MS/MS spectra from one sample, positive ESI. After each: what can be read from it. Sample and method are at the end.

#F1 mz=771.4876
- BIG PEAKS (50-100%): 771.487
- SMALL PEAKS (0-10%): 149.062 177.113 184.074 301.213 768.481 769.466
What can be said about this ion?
Best ion formula, uncertain: C38H73N2NaO10P+. Another ion of the same compound would help confirm this. (p = 0.58). RT = 7.5 min.
Fragment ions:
771.487: precursor
184.074: C12H10NO+

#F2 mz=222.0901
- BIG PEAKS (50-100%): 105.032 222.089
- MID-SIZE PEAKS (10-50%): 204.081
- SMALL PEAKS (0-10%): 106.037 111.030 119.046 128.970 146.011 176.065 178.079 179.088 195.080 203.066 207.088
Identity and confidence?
Likely formula C15H11NO ([M+H]+, ion C15H12NO+). A better scan would help confirm this. (p = 0.93). RT = 7.7 min.
Fragment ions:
222.089: precursor
204.081: C15H10N+
105.032: C7H5O+
Chance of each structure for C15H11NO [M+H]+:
2,5-Diphenyloxazole, c1ccc(-c2cnc(-c3ccccc3)o2)cc1: 0.43
3-phenylisochromen-1-imine, N=c1oc(-c2ccccc2)cc2ccccc12: 0.07
3-oxo-2,3-diphenylpropanenitrile, N#CC(C(=O)c1ccccc1)c1ccccc1: 0.07
none of these: 0.43

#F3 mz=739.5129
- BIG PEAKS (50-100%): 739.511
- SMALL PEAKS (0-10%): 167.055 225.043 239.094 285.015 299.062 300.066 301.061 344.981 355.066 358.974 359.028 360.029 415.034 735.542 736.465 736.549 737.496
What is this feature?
Likely siloxane background ion. (p = 0.95). RT = 8.9 min

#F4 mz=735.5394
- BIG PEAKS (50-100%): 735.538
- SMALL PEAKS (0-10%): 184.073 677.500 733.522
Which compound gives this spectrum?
Probably SM 37:6;O2, C42H75N2O6P, as [M+H]+. (p = 0.73). RT = 8.5 min.
Fragment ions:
735.538: precursor
677.500: C39H70N2O5P+

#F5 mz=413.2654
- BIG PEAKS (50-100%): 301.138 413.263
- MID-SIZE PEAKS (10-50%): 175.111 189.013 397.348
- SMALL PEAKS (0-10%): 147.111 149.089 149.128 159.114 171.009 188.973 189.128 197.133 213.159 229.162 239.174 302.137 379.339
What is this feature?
Tentatively Dioctyl Phthalate, CCCCCCCCOC(=O)c1ccccc1C(=O)OCCCCCCCC or a related isomer (C24H38O4, [M+Na]+). Class: Benzene and substituted derivatives. (p = 0.58). RT = 8.1 min.
Fragment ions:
413.263: precursor
301.138: C16H22NaO4+
197.133: C15H17+
189.128: C13H17O+
189.013: C8H6NaO4+
175.111: C12H15O+
Chance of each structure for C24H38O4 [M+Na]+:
Dioctyl Phthalate, CCCCCCCCOC(=O)c1ccccc1C(=O)OCCCCCCCC: 0.58
Diisooctyl phthalate, CC(C)CCCCCOC(=O)c1ccccc1C(=O)OCCCCCC(C)C: 0.09
none of these: 0.33

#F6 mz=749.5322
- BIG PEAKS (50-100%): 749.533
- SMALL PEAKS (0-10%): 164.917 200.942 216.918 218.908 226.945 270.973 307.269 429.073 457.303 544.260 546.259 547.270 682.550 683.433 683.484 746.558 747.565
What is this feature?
Best ion formula, uncertain: C42H78KO8+. Another ion of the same compound would help confirm this. RT = 9.3 min

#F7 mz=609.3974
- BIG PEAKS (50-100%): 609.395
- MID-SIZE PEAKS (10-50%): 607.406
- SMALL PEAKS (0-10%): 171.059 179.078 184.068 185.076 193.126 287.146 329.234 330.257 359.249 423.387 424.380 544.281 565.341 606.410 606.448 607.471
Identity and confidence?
Best ion formula, uncertain: C30H59NO9P+. What was isolated is the M+1 isotope of that ion. RT = 7.9 min

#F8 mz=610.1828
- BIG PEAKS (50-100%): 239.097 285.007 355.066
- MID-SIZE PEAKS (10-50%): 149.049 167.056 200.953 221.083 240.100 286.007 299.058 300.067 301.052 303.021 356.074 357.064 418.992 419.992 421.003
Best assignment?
Likely siloxane background ion. (p = 0.95). RT = 9.8 min

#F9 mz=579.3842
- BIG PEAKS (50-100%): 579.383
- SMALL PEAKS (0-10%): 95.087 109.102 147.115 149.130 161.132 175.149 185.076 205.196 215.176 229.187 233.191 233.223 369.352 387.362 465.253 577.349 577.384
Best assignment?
By mass alone: 161.132 C12H17+. RT = 6.9 min

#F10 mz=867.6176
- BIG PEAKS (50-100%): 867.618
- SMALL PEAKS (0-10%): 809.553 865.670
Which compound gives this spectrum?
Tentatively the lipid PC 40:6;O (C48H84NO9P, [M+NH4]+). A better scan would help confirm this. (p = 0.67). RT = 8.6 min

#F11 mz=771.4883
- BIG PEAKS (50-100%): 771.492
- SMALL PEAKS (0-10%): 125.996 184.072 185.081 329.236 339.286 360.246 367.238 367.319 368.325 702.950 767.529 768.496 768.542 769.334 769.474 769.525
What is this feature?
Tentatively the lipid PS 34:5 (C40H68NO10P, [M+NH4]+). A better scan would help confirm this. (p = 0.66). RT = 8.0 min.
Fragment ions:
771.492: precursor
339.286: C21H39O3+
185.081: C9H13O4+
184.072: C5H15NO4P+

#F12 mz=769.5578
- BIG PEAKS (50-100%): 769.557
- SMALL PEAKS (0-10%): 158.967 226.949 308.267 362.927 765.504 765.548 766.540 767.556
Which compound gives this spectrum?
Best ion formula, uncertain: C43H79NO8P+. What was isolated is the M+1 isotope of that ion. RT = 9.3 min

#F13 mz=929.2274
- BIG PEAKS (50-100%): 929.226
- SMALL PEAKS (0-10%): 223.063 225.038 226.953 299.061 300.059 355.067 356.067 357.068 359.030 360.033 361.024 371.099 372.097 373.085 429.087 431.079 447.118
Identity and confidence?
Likely siloxane background ion. A better scan would help confirm this. (p = 0.93). RT = 9.7 min

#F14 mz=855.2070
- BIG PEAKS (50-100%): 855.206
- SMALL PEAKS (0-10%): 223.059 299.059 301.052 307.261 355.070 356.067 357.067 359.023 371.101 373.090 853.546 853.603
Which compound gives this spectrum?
Likely siloxane background ion. (p = 0.95). RT = 9.3 min

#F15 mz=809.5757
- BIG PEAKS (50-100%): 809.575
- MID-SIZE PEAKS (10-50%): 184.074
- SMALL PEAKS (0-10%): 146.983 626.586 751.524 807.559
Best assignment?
Best ion formula, uncertain: C45H82N2O8P+. A better scan would help confirm this. (p = 0.63). RT = 8.3 min.
Fragment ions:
809.575: precursor
751.524: C43H76O8P+
626.586: C42H76NO2+
146.983: C4H4O4P+

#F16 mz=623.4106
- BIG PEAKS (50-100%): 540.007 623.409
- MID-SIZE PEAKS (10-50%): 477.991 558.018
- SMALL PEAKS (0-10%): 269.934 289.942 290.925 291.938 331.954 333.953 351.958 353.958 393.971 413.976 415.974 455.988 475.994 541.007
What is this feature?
Ion formula C35H59O9+; adduct and structure open. A better scan would help confirm this. RT = 6.9 min

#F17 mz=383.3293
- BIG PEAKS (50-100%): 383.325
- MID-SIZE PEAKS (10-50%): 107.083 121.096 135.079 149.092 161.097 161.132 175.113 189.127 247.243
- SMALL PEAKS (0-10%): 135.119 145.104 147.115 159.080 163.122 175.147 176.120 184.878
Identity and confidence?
By mass alone: 161.132 C12H17+. RT = 9.1 min

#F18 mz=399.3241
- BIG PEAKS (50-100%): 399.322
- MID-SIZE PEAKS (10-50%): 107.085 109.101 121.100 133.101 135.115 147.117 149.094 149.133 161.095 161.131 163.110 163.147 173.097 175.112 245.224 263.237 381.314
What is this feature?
Ion formula C27H43O2+; adduct and structure open. Class: Steroids and steroid derivatives. A better scan would help confirm this. (p = 0.98). RT = 7.3 min.
Fragment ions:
399.322: precursor
381.314: C27H41O+
263.237: C18H31O+
245.224: C18H29+
175.112: C12H15O+
163.147: C12H19+
163.110: C11H15O+
161.131: C12H17+
161.095: C11H13O+
149.133: C11H17+
149.094: C10H13O+
147.117: C11H15+
135.115: C10H15+
133.101: C10H13+
121.100: C9H13+
109.101: C8H13+
107.085: C8H11+
Chance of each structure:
CC(CCCC(C)(C)O)C1CCC2C3CC=C4CC(=O)C=CC4(C)C3CCC12C as [M+H]+: 0.26
CC(C)C(O)CCC(C)C1CCC2C3C=CC4=CC(=O)CCC4(C)C3CCC12C as [M+H]+: 0.10
9,10-seco-5,7,10(19),22-cholestatetraene-1,3-diol, C=C1C(=CC=C2CCCC3(C)C2CCC3C(C)C=CCC(C)C)CC(O)CC1O as [M+H]+: 0.05
C=C(C)CCCC(C)C1CCC2C3C(O)CC4=CC(=O)CCC4(C)C3CCC12C as [M+H]+: 0.03
7alpha,24-dihydroxycholest-4-en-3-one, CC(C)C(O)CCC(C)C1CCC2C3C(O)CC4=CC(=O)CCC4(C)C3CCC12C as [M+H-H2O]+: 0.03
none of these: 0.53

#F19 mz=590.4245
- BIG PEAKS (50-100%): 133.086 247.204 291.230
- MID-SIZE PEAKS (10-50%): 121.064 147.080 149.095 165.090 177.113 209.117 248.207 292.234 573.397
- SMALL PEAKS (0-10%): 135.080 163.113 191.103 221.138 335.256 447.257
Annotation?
Tentatively CCCCCCCCCc1ccc(OCCOCCOCCOCCOCCOCCOCCOCCO)cc1 or a related isomer (C31H56O9, [M+NH4]+). Class: Benzene and substituted derivatives. (p = 0.52). RT = 6.6 min.
Fragment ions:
573.397: C31H57O9+
447.257: C22H39O9+
291.230: C19H31O2+
247.204: C17H27O+
209.117: C12H17O3+
165.090: C10H13O2+
149.095: C10H13O+
147.080: C10H11O+
135.080: C9H11O+
121.064: C8H9O+
Chance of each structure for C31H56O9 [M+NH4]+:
CCCCCCC(C)(C)c1ccc(OCCOCCOCCOCCOCCOCCOCCOCCO)cc1: 0.19
CCCCCCCCCc1ccc(OCCOCCOCCOCCOCCOCCOCCOCCO)cc1: 0.19
none of these: 0.62

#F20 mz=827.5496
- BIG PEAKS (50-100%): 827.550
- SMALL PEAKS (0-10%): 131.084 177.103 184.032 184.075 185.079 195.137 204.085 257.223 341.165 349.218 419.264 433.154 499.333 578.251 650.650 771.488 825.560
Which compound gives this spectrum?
Tentatively the lipid PC 36:6;O2 (C44H76NO10P, [M+NH4]+). (p = 0.56). RT = 7.3 min.
Fragment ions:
827.550: precursor
771.488: C40H72N2O10P+
204.085: C8H14NO5+
195.137: C12H19O2+
184.075: C12H10NO+
131.084: C10H11+

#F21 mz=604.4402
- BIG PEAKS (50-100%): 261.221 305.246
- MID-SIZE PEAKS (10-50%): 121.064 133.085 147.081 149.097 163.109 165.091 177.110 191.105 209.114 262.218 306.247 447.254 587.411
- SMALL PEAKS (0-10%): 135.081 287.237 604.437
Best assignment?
Likely formula C32H58O9 ([M+NH4]+, ion C32H62NO9+). (p = 0.90). RT = 6.8 min.
Fragment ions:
604.437: precursor
587.411: C32H59O9+
447.254: C22H39O9+
305.246: C20H33O2+
287.237: C20H31O+
262.218: C17H28NO+
261.221: C18H29O+
209.114: C12H17O3+
191.105: C12H15O2+
165.091: C10H13O2+
149.097: C10H13O+
147.081: C10H11O+
121.064: C8H9O+
Chance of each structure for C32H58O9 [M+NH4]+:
CCCCCCCCCCc1ccc(OCCOCCOCCOCCOCCOCCOCCOCCO)cc1 (in silico): 0.07
CCCCCCCC(C)(C)c1ccc(OCCOCCOCCOCCOCCOCCOCCOCCO)cc1 (in silico): 0.04
none of these: 0.89

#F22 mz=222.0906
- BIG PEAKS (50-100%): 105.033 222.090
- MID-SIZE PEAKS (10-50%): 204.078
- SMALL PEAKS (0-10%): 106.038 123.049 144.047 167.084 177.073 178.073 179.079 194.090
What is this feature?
Best ion formula, uncertain: C15H12NO+. This spectrum alone may not be enough to confirm it. (p = 0.63). RT = 9.1 min.
Fragment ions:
222.090: precursor
204.078: C15H10N+
167.084: C13H11+
105.033: C7H5O+
Chance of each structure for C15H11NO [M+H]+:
2,5-Diphenyloxazole, c1ccc(-c2cnc(-c3ccccc3)o2)cc1: 0.26
3-phenylisochromen-1-imine, N=c1oc(-c2ccccc2)cc2ccccc12: 0.04
3-oxo-2,3-diphenylpropanenitrile, N#CC(C(=O)c1ccccc1)c1ccccc1: 0.04
none of these: 0.66

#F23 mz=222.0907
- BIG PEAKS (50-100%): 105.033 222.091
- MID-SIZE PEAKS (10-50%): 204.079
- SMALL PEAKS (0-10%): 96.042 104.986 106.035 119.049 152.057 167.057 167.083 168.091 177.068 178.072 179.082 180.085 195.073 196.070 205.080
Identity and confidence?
Ranked ion formulas (unconfirmed): C15H12NO+ (score 0.95, explains 43%). The first would be C15H11NO as [M+H]+. If C15H12NO+: fragment formulas: 204.079 C15H10N+, 177.068 C14H9+, 167.083 C13H11+, 119.049 C8H7O+, 105.033 C7H5O+. Neutral losses: H2O to 204.079. RT = 6.9 min

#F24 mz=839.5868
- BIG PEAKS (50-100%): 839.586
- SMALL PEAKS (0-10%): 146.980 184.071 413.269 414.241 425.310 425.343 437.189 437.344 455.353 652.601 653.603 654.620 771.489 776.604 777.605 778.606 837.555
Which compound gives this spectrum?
Tentatively the lipid PC 38:6;O (C46H80NO9P, [M+NH4]+). A better scan would help confirm this. (p = 0.64). RT = 8.2 min.
Fragment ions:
839.586: precursor
652.601: C44H78NO2+
425.343: C29H45O2+
184.071: C5H15NO4P+

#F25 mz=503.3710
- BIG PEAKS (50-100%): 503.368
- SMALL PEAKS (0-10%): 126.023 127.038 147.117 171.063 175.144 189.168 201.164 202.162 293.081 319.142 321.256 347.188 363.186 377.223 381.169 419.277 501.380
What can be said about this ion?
Best ion formula, uncertain: C31H51O5+. RT = 7.9 min

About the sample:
Source given for the study: animalia
Instrument: maXis
Preparation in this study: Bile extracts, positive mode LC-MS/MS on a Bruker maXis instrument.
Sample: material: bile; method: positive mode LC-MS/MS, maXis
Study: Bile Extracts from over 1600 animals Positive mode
